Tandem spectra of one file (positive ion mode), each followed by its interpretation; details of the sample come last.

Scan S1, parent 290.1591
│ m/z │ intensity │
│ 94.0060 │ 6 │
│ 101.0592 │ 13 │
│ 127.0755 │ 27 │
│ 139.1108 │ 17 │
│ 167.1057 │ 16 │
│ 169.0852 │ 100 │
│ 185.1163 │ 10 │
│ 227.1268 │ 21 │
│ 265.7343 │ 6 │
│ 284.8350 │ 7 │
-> C13H24NO6+; most likely C13H20O6 as [M+NH4]+. No structure assigned. Retention time: 125 s.
Assigned peaks: 227.1268 C12H19O4+ (CH5NO2 lost); 185.1163 C10H17O3+ (C3H7NO3 lost); 169.0852 C9H13O3+ (C4H11NO3 lost); 167.1057 C10H15O2+ (C3H9NO4 lost); 139.1108 C9H15O+ (C4H9NO5 lost); 127.0755 C7H11O2+ (C6H13NO4 lost); 101.0592 C5H9O2+ (C8H15NO4 lost)

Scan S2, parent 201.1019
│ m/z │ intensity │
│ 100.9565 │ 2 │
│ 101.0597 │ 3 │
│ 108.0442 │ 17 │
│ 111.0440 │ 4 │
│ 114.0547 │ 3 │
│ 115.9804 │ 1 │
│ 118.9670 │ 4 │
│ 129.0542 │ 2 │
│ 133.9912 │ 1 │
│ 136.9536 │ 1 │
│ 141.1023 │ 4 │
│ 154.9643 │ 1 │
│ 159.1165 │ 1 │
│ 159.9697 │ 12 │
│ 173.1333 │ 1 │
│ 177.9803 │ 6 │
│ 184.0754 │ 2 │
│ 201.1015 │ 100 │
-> Tentatively 4,4`-Oxydianiline, Nc1ccc(Oc2ccc(N)cc2)cc1 or a related isomer (C12H12N2O, [M+H]+). Retention time: 98 s.

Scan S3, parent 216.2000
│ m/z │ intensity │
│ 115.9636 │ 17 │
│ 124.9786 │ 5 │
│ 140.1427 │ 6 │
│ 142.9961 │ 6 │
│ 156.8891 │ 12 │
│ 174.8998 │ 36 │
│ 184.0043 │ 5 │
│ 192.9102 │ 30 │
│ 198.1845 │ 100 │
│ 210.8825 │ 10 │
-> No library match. No formula scored well. Retention time: 62 s.

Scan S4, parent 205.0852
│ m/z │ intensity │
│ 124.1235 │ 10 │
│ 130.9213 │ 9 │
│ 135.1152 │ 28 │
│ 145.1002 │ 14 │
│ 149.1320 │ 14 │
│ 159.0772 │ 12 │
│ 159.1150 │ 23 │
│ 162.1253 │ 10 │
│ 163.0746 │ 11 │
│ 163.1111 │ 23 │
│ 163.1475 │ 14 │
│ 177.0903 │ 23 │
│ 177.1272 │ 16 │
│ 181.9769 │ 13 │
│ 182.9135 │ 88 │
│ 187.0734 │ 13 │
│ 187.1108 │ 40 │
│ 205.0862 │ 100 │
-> Ion formula probably C12H13O3+. This ion alone may not settle the call. Retention time: 154 s.

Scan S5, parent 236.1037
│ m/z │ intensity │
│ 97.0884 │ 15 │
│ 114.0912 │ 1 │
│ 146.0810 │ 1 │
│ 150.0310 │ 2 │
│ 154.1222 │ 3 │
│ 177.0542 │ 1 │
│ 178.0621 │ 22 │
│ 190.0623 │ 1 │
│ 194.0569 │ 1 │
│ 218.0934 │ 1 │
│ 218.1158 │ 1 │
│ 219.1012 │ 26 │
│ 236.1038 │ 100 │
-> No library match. Tentative formulas, best first: C9H19NO4P+, score 0.16; C14H15NNaO+, score 0.09. Retention time: 178 s.

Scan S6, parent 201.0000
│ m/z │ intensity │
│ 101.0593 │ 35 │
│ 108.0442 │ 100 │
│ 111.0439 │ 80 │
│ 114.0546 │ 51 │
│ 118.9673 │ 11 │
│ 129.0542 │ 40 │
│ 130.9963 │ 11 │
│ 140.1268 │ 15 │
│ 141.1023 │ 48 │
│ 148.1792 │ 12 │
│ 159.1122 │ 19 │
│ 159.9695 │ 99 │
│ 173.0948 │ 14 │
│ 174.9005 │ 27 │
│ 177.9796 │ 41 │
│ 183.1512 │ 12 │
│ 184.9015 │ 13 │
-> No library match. No formula scored well. Retention time: 17 s.

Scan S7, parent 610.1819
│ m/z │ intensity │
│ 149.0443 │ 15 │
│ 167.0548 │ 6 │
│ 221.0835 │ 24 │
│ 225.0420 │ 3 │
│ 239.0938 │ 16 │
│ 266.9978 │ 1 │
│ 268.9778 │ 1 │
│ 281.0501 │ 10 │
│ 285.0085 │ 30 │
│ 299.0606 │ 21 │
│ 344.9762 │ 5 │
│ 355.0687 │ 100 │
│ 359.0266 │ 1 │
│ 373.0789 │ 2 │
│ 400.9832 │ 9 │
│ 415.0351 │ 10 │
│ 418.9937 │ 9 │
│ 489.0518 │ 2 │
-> Likely siloxane background ion. Retention time: 65 s.

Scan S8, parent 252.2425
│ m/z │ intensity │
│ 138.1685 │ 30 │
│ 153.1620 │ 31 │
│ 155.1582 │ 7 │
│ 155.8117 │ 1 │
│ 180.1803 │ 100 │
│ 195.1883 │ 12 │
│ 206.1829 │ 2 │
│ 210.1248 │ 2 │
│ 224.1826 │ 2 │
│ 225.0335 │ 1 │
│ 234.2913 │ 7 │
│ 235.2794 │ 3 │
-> The ion is C15H30N3+. This scan alone may not settle the call. Much of the strong signal is not assigned to this ion. Retention time: 33 s.

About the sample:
Species: Homo sapiens
Acquired on: LTQ Orbitrap Velos
Treatment: mock infection
Method: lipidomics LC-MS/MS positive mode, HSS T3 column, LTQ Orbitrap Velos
Material: primary human airway epithelial cells
Time: 36 h
Dataset: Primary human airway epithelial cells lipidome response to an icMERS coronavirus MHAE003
